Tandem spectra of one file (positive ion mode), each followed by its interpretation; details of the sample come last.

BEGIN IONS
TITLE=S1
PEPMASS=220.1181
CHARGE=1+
90.0554 999 C3H8NO2+ (loss of C6H10O3)
205.1586 356
202.1071 312 C9H16NO4+ (loss of H2O)
220.1177 300 C9H18NO5+ precursor
184.0968 197 C9H14NO3+ (loss of 2 H2O)
116.0344 190 C4H6NO3+ (piece *C(=O)NCCC(=O)O)
72.0451 64 C3H6NO+ (loss of C6H12O4)
103.0758 49 C5H11O2+ (piece *C(O)C(C)(C)CO)
202.0502 49
127.8823 48
65.9929 48
177.9776 48
99.9633 46
66.8843 44
116.8422 43
50.9679 41
END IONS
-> Likely pantothenic acid, CC(C)(CO)C(O)C(=O)NCCC(=O)O (C9H17NO5, [M+H]+). Confidence 0.86. It comes off at 117 s.
Ranked candidates for C9H17NO5 [M+H]+: 0.86 pantothenic acid, CC(C)(CO)C(O)C(=O)NCCC(=O)O; 0.14 other

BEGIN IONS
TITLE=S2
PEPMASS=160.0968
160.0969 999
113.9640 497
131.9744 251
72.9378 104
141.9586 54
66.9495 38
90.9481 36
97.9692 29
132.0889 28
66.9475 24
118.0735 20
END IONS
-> Tentative composition C7H14NO3+. The call may need more than this one scan. It comes off at 120 s.

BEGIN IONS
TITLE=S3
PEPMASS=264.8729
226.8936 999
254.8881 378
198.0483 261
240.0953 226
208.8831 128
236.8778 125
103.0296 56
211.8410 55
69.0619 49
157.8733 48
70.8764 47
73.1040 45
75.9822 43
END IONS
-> Reads as inorganic or metal-containing ion. Confidence 0.80. It comes off at 22 s.

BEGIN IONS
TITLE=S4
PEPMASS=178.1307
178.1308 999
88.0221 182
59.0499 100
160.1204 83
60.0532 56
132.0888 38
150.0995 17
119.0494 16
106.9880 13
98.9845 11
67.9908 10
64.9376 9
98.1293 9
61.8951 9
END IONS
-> Composition C12H17O+; not identified further. What was isolated is the M+1 isotope of that ion. It comes off at 239 s.

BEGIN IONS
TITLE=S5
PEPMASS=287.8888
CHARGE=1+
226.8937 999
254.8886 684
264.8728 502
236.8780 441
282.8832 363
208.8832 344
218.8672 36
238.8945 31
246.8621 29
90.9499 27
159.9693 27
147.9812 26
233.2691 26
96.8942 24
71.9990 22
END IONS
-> Reads as inorganic or metal-containing ion. Confidence 0.80. It comes off at 46 s.

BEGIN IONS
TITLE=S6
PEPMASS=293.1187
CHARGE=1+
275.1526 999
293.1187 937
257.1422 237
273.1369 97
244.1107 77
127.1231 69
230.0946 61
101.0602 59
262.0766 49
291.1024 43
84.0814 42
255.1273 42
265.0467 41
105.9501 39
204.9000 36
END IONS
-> Losses from the precursor: HCl to 257.1422. Low-mass fragments fit 101.0602 C5H9O2+. Formula: undetermined. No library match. It comes off at 96 s.

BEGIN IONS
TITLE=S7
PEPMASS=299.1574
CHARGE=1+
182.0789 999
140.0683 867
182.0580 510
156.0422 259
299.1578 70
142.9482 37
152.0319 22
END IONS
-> Ranked ion formulas (unconfirmed): C12H24N2NaO5+, score 0.10. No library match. It comes off at 61 s.

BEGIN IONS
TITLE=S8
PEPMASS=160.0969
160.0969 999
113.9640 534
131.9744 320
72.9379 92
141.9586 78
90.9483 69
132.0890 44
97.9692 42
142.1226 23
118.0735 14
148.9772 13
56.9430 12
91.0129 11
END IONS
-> Tentative composition C7H14NO3+. The call may need more than this one scan. It comes off at 151 s.

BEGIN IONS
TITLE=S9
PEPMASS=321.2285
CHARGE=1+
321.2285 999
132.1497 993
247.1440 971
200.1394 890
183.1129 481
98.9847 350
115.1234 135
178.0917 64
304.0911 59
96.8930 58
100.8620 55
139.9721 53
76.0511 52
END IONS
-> Ranked ion formulas (unconfirmed): C17H29N4O2+, score 0.66. The first would be C17H28N4O2 as [M+H]+. Under C17H29N4O2+: fragments: 247.1440 C14H19N2O2+, 200.1394 C9H18N3O2+, 183.1129 C9H15N2O2+, 132.1497 C6H18N3+, 115.1234 C6H15N2+. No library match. It comes off at 247 s.

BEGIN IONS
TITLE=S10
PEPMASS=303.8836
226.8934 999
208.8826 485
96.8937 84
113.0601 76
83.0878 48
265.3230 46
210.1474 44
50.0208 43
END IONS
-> Reads as inorganic or metal-containing ion. Confidence 0.80. It comes off at 10 s.

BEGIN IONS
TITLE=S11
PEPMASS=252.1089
136.0618 999 C5H6N5+ (loss of C5H8O3)
98.9846 219
117.0549 135 C5H9O3+ (loss of C5H5N5)
144.9611 124
99.0445 51 C5H7O2+ (loss of C5H7N5O)
252.1086 23 C10H14N5O3+ precursor
END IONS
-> Tentatively Deoxyadenosine, Nc1ncnc2c1ncn2C1CC(O)C(CO)O1 (C10H13N5O3, [M+H]+). Confidence 0.54. It comes off at 92 s.
Ranked candidates for C10H13N5O3 [M+H]+: 0.54 Deoxyadenosine, Nc1ncnc2c1ncn2C1CC(O)C(CO)O1; 0.05 5'-deoxyadenosine, CC1OC(n2cnc3c(N)ncnc32)C(O)C1O; 0.41 other

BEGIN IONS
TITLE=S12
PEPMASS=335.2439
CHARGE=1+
247.1438 999
197.1287 613 C10H17N2O2+ (loss of C8H14N2)
72.0815 570 C4H10N+
67.0912 508
318.2177 376 C18H28N3O2+ (loss of NH3)
214.1550 318 C10H20N3O2+ (loss of C8H11N)
335.2437 314 C18H31N4O2+ precursor
129.1388 312 C7H17N2+
146.1650 129 C7H20N3+ (loss of C11H11NO2)
264.1701 88
114.9156 61
208.7825 60
61.0180 57
59.9981 52
224.8438 52
52.0340 50
END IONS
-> Tentative composition C18H31N4O2+. Confidence 0.65. It comes off at 255 s.
Ranked candidates for C18H30N4O2 [M+H]+: 0.05 CC(C)N(C(=O)C(=O)NCCCNCCCCN)c1ccccc1 (in silico); 0.03 CC(C)NC(=O)c1ccc(C(=O)NCCCNCCCCN)cc1 (in silico); 0.03 CC(=O)NC(Cc1ccccc1)C(=O)NCCCNCCCCN (in silico); 0.89 other

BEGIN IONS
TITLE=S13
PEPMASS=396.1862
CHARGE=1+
99.0445 999 C5H7O2+
204.0867 440 C8H14NO5+ (loss of C8H16O5)
143.0703 426 C7H11O3+
75.0446 399 C3H7O2+
111.0444 375 C6H7O2+
126.0551 346 C6H8NO2+
71.0498 312 C4H7O+
59.0499 267 C3H7O+
138.0550 233 C7H8NO2+
85.0290 229 C4H5O2+
168.0655 120 C8H10NO3+
186.0760 99 C8H12NO4+
87.0445 79 C4H7O2+
155.1911 66
125.0598 64 C7H9O2+
115.0756 62 C6H11O2+
337.7798 58
78.9163 55
END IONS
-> Likely formula C16H29NO10 ([M+H]+, ion C16H30NO10+). Class: Organooxygen compounds. Confidence 0.77. It comes off at 85 s.
Ranked candidates for C16H29NO10 [M+H]+: 0.10 COC1C(OC2C(O)C(CO)OC(O)C2NC(C)=O)OC(C)C(O)C1OC (in silico); 0.04 COC1C(OC2C(CO)OC(O)C(NC(C)=O)C2O)OC(C)C(O)C1OC (in silico); 0.86 other

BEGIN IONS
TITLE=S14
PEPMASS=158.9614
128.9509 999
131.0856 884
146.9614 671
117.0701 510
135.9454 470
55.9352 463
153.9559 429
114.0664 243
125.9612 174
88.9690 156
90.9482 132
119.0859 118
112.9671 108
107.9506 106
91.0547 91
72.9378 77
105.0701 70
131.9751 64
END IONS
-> Losses from the precursor: CH2O to 128.9509. Formula: undetermined. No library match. It comes off at 20 s.

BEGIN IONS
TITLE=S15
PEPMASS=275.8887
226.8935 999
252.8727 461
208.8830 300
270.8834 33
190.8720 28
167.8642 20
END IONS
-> Reads as inorganic or metal-containing ion. Confidence 0.80. It comes off at 20 s.

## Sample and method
Source given for the study: Bathymodiolus antarcticus|1684310
Mass spectrometer: Q Exactive
Preparation in this study: Gill filament tissue extracts analysed by UPLC-MS/MS on a Q Exactive.
Material: gill filament
Study: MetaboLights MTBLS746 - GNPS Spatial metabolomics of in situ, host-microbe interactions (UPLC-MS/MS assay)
